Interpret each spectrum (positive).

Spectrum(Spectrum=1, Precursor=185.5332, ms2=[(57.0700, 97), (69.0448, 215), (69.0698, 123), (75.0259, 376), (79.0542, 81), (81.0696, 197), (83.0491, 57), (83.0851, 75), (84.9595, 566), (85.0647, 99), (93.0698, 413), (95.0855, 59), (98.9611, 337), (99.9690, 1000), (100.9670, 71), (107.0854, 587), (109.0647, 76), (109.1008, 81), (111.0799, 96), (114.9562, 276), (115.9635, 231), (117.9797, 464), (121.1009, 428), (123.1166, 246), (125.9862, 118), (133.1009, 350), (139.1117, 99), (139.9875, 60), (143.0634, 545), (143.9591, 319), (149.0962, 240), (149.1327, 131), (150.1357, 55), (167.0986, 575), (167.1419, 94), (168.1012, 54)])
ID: No formula scored well. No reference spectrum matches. RT = 7.8 min

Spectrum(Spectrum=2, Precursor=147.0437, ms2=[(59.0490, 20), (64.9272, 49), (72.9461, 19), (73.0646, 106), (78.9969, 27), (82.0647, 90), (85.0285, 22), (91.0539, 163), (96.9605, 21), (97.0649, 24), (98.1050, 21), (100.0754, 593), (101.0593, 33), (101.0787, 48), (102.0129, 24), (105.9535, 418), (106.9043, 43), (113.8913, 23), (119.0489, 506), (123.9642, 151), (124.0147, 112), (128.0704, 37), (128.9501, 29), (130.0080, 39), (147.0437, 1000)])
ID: Precursor loses CO to 119.0489. Fragments: 119.0489 C8H7O+, 91.0539 C7H7+. Ion formula C9H7O2+; adduct and structure open. RT = 7.8 min

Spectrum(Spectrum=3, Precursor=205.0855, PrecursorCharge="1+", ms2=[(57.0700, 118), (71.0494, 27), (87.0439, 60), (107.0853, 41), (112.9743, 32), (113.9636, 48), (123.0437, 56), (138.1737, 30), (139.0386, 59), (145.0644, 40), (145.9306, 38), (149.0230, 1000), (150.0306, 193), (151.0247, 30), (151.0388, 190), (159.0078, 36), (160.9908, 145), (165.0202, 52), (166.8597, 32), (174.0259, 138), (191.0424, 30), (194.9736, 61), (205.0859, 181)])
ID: Precursor loses C4H8 to 149.0230. Assigned ions: 151.0388 C8H7O3+, 149.0230 C8H5O3+, 139.0386 C7H7O3+, 123.0437 C7H7O2+, 87.0439 C4H7O2+, 57.0700 C4H9+. C12H13O3+; most likely C12H12O3 as [M+H]+. No structure assigned. Confidence 0.79. RT = 7.7 min

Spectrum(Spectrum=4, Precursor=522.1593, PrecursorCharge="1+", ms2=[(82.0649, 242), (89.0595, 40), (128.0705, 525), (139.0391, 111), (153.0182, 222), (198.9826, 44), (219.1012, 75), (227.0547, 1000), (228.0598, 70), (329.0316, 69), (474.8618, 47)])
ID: Fragments with one fitting formula: 139.0391 C7H7O3+, 128.0705 C6H10NO2+, 82.0649 C5H8N+. No formula scored well. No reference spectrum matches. RT = 7.8 min

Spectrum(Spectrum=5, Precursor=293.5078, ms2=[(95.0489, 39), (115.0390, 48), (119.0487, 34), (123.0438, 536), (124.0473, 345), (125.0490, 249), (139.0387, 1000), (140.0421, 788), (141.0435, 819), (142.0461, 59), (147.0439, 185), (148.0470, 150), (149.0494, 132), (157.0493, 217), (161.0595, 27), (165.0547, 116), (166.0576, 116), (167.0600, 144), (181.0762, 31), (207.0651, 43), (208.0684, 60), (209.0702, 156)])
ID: No formula scored well. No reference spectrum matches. RT = 7.8 min

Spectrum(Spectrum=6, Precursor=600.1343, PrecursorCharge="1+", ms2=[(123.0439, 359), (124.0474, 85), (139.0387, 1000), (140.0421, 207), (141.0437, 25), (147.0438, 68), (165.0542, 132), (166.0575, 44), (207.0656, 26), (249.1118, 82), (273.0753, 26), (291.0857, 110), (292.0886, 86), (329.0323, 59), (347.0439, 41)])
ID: Fragments with one fitting formula: 139.0387 C7H7O3+, 123.0439 C7H7O2+. No formula scored well. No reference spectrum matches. RT = 7.8 min

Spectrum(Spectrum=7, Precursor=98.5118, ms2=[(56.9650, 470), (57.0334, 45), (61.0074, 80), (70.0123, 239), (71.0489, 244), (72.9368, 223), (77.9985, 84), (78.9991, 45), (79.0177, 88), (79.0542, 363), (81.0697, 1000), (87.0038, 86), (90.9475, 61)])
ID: No formula scored well. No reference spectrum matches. RT = 7.7 min

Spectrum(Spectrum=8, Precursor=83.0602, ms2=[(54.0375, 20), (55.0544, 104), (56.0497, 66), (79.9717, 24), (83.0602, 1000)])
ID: Precursor loses HCN to 56.0497. C4H7N2+; most likely C4H6N2 as [M+H]+. No structure assigned. RT = 7.7 min

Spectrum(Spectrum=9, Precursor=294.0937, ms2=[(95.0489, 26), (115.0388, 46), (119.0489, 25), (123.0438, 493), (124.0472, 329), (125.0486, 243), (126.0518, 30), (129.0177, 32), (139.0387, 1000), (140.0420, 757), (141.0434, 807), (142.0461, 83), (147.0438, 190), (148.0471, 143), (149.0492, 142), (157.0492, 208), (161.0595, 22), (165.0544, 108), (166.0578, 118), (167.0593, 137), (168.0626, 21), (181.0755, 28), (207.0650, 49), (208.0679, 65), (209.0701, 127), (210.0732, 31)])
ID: Fragments with one fitting formula: 139.0387 C7H7O3+, 123.0438 C7H7O2+. No formula scored well. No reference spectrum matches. RT = 7.7 min

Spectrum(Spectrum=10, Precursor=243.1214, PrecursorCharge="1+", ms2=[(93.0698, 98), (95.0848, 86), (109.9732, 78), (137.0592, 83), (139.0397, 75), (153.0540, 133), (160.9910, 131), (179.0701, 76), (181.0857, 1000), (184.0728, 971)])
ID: Fragments with one fitting formula: 95.0848 C7H11+, 93.0698 C7H9+. Ranked ion formulas (unconfirmed): C12H19O5+ (79% of fragment height). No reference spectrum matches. RT = 7.8 min

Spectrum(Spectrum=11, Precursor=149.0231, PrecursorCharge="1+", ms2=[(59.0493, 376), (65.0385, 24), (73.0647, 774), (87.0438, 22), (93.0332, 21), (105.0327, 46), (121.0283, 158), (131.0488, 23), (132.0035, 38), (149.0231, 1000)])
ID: Precursor loses CO to 121.0283. Best ion formula, uncertain: C8H5O3+. May be an in-source fragment. RT = 7.8 min

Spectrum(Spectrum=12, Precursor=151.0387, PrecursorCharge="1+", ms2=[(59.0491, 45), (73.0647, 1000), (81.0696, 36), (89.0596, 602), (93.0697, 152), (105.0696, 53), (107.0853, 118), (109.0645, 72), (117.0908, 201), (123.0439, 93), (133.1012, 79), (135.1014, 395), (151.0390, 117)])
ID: Ion formula C8H7O3+; adduct and structure open. Another ion of the same compound would help confirm this. Much of the strong signal is not assigned to this ion. RT = 7.8 min

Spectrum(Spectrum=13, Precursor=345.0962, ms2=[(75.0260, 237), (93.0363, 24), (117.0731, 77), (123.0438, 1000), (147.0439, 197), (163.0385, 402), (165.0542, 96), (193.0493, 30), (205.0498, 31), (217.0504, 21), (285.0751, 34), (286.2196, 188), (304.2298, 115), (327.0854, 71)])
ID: Main product ions: 163.0385 C9H7O3+, 123.0438 C7H7O2+. C18H17O7+; most likely C18H16O7 as [M+H]+. No structure assigned. Confidence 0.86. RT = 7.7 min

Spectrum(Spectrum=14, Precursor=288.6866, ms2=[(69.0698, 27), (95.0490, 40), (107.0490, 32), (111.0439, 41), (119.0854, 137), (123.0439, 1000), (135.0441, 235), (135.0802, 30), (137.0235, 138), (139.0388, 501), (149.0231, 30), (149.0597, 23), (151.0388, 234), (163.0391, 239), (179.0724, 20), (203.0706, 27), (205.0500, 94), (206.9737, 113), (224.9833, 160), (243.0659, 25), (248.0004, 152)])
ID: No formula scored well. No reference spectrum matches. RT = 7.8 min

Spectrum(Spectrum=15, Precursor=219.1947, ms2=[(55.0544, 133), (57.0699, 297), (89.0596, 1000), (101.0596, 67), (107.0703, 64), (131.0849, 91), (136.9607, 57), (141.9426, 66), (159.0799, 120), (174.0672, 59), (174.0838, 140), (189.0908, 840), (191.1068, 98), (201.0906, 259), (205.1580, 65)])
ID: Fragments: 101.0596 C5H9O2+, 57.0699 C4H9+, 55.0544 C4H7+. C12H27O3+; most likely C12H26O3 as [M+H]+. No structure assigned. Confidence 0.78. RT = 7.7 min

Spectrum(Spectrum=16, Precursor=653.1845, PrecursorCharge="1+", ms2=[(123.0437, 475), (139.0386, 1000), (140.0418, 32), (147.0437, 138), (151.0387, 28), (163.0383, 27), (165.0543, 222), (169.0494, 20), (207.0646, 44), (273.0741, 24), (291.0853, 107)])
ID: Fragments with one fitting formula: 139.0386 C7H7O3+, 123.0437 C7H7O2+. No formula scored well. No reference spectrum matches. RT = 7.7 min

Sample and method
The study covers: Aspergillaceae sp., Meruliaceae sp.
MS platform: Q Exactive Plus
Sample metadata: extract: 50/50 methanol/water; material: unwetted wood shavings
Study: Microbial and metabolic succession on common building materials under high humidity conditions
Tags: metabolomics, built environment, wood
